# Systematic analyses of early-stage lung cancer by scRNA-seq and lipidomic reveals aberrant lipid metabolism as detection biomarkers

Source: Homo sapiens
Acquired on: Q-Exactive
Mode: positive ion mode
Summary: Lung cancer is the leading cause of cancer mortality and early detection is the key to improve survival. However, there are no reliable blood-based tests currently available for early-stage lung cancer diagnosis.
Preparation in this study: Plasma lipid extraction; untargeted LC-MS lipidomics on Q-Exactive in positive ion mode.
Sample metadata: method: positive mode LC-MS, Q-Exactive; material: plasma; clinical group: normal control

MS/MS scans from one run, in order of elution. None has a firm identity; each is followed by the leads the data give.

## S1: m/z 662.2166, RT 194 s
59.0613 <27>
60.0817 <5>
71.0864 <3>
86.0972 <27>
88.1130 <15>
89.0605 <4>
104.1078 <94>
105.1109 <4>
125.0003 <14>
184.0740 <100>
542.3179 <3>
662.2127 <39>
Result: Low-mass fragments fit 104.1078 C5H14NO+, 88.1130 C5H14N+, 86.0972 C5H12N+, 59.0613 C2H7N2+. Often a marker: 104.1078 (choline); isomers are possible. No formula scored well. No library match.

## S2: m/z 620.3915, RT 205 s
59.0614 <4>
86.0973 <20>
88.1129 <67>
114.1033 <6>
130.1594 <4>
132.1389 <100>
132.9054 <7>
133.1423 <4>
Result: Low-mass fragments fit 132.1389 C7H18NO+, 88.1129 C5H14N+, 86.0973 C5H12N+. No formula scored well. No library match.

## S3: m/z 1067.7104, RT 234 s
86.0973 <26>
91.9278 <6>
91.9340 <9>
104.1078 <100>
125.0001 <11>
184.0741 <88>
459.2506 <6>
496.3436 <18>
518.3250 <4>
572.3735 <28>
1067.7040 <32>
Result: Low-mass fragments fit 104.1078 C5H14NO+, 86.0973 C5H12N+. Often a marker: 104.1078 (choline); isomers are possible. No formula scored well. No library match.

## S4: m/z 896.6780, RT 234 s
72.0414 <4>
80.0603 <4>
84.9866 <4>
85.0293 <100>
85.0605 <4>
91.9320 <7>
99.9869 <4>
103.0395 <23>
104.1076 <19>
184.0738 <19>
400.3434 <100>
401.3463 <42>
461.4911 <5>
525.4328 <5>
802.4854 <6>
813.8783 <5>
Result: Low-mass fragments fit 104.1076 C5H14NO+, 103.0395 C4H7O3+, 85.0293 C4H5O2+. Often a marker: 104.1076 (choline); isomers are possible. No formula scored well. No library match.

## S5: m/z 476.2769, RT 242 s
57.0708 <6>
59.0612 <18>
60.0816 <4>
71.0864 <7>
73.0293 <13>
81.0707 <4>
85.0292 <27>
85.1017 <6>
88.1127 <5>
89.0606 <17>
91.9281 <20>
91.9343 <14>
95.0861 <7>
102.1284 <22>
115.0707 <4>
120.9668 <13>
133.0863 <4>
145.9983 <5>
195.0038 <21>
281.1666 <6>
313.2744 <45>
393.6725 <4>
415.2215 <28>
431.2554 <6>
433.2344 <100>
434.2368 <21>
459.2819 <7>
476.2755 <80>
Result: Probably LPE 16:0, C21H44NO7P, as [M+Na]+. Estimated probability 0.83.
Assigned peaks: 57.0708 C4H9+ | 60.0816 C3H10N+ | 71.0864 C5H11+ | 73.0293 C3H5O2+ | 85.0292 C4H5O2+ | 85.1017 C6H13+ | 88.1127 C5H14N+ | 89.0606 C4H9O2+ | 95.0861 C7H11+ | 102.1284 C6H16N+ | 133.0863 C6H13O3+ | 145.9983 C2H6NNaO3P+ | 195.0038 C3H9NaO6P+ | 313.2744 C19H37O3+ | 431.2554 C20H41NaO6P+ (CH3NO lost) | 433.2344 C19H39NaO7P+ (C2H5N lost) | 476.2755 precursor

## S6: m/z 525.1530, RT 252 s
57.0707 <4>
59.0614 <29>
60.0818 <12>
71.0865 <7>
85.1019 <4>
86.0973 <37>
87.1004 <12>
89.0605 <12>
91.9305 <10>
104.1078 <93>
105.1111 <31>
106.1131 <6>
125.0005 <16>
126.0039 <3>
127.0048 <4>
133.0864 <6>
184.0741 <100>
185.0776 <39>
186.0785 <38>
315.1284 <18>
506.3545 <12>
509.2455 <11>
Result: Low-mass fragments fit 104.1078 C5H14NO+, 89.0605 C4H9O2+, 86.0973 C5H12N+, 71.0865 C5H11+, 60.0818 C3H10N+, 59.0614 C2H7N2+. Often a marker: 104.1078 (choline); isomers are possible. No formula scored well. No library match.

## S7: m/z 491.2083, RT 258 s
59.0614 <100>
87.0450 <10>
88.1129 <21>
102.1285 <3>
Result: Low-mass fragments fit 88.1129 C5H14N+, 87.0450 C4H7O2+, 59.0614 C2H7N2+. No formula scored well. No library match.

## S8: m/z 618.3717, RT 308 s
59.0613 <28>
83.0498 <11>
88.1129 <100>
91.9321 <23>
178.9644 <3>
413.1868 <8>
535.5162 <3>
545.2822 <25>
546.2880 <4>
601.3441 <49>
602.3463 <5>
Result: Ion formula probably C29H58NNaO9P+. This ion alone may not settle the call.

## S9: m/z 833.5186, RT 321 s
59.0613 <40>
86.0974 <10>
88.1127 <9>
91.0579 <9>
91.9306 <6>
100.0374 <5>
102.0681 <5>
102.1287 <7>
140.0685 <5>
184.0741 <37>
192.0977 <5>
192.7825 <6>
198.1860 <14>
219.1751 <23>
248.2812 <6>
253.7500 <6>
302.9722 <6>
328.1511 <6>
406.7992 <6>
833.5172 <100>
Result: Low-mass fragments fit 102.1287 C6H16N+, 88.1127 C5H14N+, 86.0974 C5H12N+, 59.0613 C2H7N2+. No formula scored well. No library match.

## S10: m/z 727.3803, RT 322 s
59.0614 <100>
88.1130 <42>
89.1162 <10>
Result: Low-mass fragments fit 88.1130 C5H14N+, 59.0614 C2H7N2+. No formula scored well. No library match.

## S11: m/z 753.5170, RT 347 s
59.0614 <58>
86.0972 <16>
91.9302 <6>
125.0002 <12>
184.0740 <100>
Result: Low-mass fragments fit 86.0972 C5H12N+, 59.0614 C2H7N2+. Ranked ion formulas (unconfirmed): C41H74N2O8P+ 0.09. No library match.

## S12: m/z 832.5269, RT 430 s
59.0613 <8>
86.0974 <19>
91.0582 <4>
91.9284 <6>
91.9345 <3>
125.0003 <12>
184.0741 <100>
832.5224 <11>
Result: Low-mass fragments fit 86.0974 C5H12N+, 59.0613 C2H7N2+. No formula scored well. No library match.

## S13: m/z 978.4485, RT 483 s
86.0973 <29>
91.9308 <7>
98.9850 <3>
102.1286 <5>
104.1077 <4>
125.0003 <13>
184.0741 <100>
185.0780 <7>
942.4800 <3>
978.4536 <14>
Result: Low-mass fragments fit 102.1286 C6H16N+, 86.0973 C5H12N+. No formula scored well. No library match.

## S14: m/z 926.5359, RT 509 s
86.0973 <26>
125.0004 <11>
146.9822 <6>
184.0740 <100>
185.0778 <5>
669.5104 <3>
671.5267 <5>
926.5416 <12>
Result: Ion formula probably C50H82KNO10P+. Estimated probability 0.50.
Assigned peaks: 86.0973 C5H12N+ | 926.5416 precursor

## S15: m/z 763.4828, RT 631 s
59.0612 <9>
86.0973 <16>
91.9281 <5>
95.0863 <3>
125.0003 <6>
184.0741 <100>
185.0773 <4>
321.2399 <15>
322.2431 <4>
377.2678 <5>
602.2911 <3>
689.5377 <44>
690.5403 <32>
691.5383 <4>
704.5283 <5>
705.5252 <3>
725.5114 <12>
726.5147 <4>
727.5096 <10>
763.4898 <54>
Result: Precursor loses HCl to 727.5096. Low-mass fragments fit 86.0973 C5H12N+, 59.0612 C2H7N2+. No formula scored well. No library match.

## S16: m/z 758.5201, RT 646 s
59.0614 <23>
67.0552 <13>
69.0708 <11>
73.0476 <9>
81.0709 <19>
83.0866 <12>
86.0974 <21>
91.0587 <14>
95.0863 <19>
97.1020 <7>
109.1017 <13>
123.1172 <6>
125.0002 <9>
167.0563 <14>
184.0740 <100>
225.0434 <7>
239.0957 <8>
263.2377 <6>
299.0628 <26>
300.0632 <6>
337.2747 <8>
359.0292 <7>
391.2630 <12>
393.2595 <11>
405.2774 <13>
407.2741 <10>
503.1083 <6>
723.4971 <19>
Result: Low-mass fragments fit 109.1017 C8H13+, 97.1020 C7H13+, 95.0863 C7H11+, 86.0974 C5H12N+, 83.0866 C6H11+, 81.0709 C6H9+, 69.0708 C5H9+, 67.0552 C5H7+, 59.0614 C2H7N2+. No formula scored well. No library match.

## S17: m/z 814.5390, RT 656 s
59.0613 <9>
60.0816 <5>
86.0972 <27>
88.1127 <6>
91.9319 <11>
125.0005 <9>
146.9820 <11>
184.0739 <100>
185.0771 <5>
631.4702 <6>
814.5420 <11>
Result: Ion formula probably C45H78NNaO8P+. Estimated probability 0.67.
Assigned peaks: 60.0816 C3H10N+ | 86.0972 C5H12N+ | 88.1127 C5H14N+ | 146.9820 C2H5NaO4P+ | 814.5420 precursor

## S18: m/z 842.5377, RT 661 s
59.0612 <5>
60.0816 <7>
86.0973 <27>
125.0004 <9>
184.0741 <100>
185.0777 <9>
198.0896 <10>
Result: Low-mass fragments fit 86.0973 C5H12N+, 60.0816 C3H10N+. No formula scored well. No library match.

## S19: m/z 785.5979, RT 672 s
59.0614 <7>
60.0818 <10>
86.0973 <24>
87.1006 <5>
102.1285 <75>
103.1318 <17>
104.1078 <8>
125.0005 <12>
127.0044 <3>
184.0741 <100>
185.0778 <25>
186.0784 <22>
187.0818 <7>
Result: Low-mass fragments fit 104.1078 C5H14NO+, 102.1285 C6H16N+, 86.0973 C5H12N+, 60.0818 C3H10N+, 59.0614 C2H7N2+. No formula scored well. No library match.
